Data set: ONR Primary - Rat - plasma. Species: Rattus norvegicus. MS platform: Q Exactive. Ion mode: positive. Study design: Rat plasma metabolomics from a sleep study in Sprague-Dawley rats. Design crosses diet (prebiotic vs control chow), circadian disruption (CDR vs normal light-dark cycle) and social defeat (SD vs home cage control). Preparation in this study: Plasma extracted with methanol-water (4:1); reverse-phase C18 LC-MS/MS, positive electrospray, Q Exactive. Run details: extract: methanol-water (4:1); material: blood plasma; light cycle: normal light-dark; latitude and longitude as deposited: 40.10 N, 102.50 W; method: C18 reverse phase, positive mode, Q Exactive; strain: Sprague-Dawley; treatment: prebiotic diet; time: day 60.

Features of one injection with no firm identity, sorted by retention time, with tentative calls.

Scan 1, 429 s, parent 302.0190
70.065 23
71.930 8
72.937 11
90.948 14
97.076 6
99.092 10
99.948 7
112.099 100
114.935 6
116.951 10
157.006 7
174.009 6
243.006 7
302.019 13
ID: Reads as inorganic or metal-containing ion. A better scan would help confirm this.

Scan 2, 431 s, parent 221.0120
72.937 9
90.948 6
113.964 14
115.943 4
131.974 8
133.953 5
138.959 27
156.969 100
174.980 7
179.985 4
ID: Reads as inorganic or metal-containing ion.

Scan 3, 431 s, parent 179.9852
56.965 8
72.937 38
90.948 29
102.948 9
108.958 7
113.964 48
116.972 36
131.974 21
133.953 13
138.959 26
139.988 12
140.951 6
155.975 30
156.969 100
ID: Likely iron adduct ion: FeC5H6N3O+.

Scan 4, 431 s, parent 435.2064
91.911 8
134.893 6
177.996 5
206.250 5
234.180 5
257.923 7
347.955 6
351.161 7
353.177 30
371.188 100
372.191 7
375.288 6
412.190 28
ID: Ranked ion formulas (unconfirmed): C29H27N2O2+ (40% of fragment height).

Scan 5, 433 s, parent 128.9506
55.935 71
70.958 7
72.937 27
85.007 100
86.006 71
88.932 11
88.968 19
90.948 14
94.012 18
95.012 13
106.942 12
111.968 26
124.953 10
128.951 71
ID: Reads as inorganic or metal-containing ion.

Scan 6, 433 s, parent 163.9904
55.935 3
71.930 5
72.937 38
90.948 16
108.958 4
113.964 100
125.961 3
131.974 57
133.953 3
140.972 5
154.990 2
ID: Reads as inorganic or metal-containing ion.

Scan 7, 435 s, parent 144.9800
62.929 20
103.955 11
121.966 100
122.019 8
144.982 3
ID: Reads as inorganic or metal-containing ion. A better scan would help confirm this.

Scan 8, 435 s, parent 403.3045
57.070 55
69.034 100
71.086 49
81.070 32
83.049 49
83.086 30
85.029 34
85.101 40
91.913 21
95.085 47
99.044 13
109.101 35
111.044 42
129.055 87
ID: [M+H]+ of C22H42O6; a weak lead is Span 40, CCCCCCCCCCCCCCCC(=O)OCC(O)C1OCC(O)C1O or something close to it. Class: Fatty Acyls.
Fragment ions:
129.055 C6H9O3+
111.044 C6H7O2+
109.101 C8H13+
99.044 C5H7O2+
95.085 C7H11+
85.101 C6H13+
85.029 C4H5O2+
83.086 C6H11+
83.049 C5H7O+
81.070 C6H9+
71.086 C5H11+
69.034 C4H5O+
57.070 C4H9+
Possible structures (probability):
Span 40, CCCCCCCCCCCCCCCC(=O)OCC(O)C1OCC(O)C1O as [M+H]+: 66%
CCCCCCCCCCCCCCCC(=O)OC(C(O)CO)C(O)C(O)CO as [M+H-H2O]+: 7%
CCCCCCCCCCCCCCCC(=O)OC(CO)C(O)C(O)C(O)CO as [M+H-H2O]+: 6%
2,3,4,5,6-pentahydroxyhexyl hexadecanoate, CCCCCCCCCCCCCCCC(=O)OCC(O)C(O)C(O)C(O)CO as [M+H-H2O]+: 5%
CCCCCCCCCCCCCCCC(=O)OC(CO)C1OCC(O)C1O as [M+H]+: 4%
not listed: 12%

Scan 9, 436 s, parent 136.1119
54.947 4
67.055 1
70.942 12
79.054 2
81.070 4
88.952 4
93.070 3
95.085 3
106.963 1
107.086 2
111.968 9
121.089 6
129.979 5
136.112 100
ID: Ion formula C9H14N+; adduct and structure open.

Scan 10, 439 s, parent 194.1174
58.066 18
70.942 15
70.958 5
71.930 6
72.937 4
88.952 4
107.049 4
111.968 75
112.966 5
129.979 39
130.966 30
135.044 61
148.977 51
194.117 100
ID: Ion formula C11H16NO2+; adduct and structure open. Some main peaks are unassigned, so the spectrum may be mixed.

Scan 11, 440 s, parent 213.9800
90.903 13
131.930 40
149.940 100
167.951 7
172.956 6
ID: Reads as inorganic or metal-containing ion.

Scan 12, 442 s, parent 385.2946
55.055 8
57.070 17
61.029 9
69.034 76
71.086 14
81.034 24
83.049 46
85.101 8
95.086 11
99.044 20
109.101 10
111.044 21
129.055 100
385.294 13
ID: [M+H-H2O]+ of C22H42O6; a weak lead is Span 40, CCCCCCCCCCCCCCCC(=O)OCC(O)C1OCC(O)C1O or something close to it.
Fragment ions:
385.294 C22H41O5+ (precursor)
129.055 C6H9O3+
111.044 C6H7O2+
109.101 C8H13+
99.044 C5H7O2+
95.086 C7H11+
85.101 C6H13+
83.049 C5H7O+
81.034 C5H5O+
71.086 C5H11+
69.034 C4H5O+
61.029 C2H5O2+
57.070 C4H9+
55.055 C4H7+
Possible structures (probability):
Span 40, CCCCCCCCCCCCCCCC(=O)OCC(O)C1OCC(O)C1O as [M+H-H2O]+: 64%
CCCCCCCCCCCCCCCC(=O)OC1COC2C(O)COC12 as [M+H]+: 18%
not listed: 18%

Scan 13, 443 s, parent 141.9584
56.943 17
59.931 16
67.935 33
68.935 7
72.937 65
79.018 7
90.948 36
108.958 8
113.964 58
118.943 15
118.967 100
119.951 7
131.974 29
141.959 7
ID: Reads as inorganic or metal-containing ion.

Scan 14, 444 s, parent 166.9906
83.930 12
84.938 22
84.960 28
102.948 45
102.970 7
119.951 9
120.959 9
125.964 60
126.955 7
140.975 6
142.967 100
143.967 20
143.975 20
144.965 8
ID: Reads as inorganic or metal-containing ion.

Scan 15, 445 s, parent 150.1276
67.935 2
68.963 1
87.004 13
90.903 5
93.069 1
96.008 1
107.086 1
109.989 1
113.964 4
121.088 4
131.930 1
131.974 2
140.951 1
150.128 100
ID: Ion formula C10H16N+; adduct and structure open.

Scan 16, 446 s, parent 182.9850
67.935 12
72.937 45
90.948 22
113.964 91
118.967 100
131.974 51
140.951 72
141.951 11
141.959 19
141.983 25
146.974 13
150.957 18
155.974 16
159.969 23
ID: Reads as inorganic or metal-containing ion.

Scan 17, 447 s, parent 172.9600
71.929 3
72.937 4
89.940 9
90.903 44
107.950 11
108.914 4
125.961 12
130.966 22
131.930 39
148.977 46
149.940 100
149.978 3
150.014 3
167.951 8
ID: Reads as inorganic or metal-containing ion.

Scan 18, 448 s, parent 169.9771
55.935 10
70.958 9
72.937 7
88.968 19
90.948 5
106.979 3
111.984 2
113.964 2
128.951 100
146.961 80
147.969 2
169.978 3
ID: Reads as inorganic or metal-containing ion.

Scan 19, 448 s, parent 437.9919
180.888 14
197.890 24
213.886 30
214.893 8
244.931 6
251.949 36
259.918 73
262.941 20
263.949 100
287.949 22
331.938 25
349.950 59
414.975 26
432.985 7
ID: Reads as inorganic or metal-containing ion.

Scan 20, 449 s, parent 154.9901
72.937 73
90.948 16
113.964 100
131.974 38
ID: Reads as inorganic or metal-containing ion.

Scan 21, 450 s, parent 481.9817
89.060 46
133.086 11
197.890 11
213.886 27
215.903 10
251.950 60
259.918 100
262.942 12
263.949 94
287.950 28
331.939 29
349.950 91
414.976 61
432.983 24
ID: Reads as inorganic or metal-containing ion.

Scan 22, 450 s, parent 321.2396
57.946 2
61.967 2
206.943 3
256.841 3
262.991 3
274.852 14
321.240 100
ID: Best ion formula, uncertain: C18H34NaO3+. This ion alone may not settle the call.

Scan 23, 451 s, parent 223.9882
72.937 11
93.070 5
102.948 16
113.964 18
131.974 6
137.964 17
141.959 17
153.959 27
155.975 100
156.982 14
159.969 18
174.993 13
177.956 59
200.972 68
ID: Reads as inorganic or metal-containing ion.

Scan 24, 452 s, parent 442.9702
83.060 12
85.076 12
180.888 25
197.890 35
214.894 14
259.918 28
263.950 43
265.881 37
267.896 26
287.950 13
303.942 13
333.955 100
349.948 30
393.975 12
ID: Reads as inorganic or metal-containing ion.

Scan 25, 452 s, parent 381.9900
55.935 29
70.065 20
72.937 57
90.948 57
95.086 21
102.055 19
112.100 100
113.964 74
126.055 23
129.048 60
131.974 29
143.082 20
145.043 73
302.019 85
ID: Fragments with one fitting formula: 143.082 C6H11N2O2+, 126.055 C6H8NO2+, 102.055 C4H8NO2+, 95.086 C7H11+, 70.065 C4H8N+. Often a marker: 70.065 (proline immonium); isomers are possible.

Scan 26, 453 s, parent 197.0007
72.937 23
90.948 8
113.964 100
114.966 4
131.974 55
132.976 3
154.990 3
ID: Reads as inorganic or metal-containing ion.

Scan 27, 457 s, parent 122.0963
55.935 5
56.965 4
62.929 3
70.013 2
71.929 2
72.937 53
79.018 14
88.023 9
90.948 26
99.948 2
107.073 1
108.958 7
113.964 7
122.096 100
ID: Best ion formula, uncertain: C8H12N+.

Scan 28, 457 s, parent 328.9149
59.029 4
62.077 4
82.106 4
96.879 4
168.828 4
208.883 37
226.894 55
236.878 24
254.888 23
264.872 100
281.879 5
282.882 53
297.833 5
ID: Reads as inorganic or metal-containing ion.

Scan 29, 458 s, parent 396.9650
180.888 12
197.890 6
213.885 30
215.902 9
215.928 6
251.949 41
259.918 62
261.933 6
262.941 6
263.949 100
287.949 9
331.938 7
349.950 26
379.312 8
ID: Reads as inorganic or metal-containing ion.
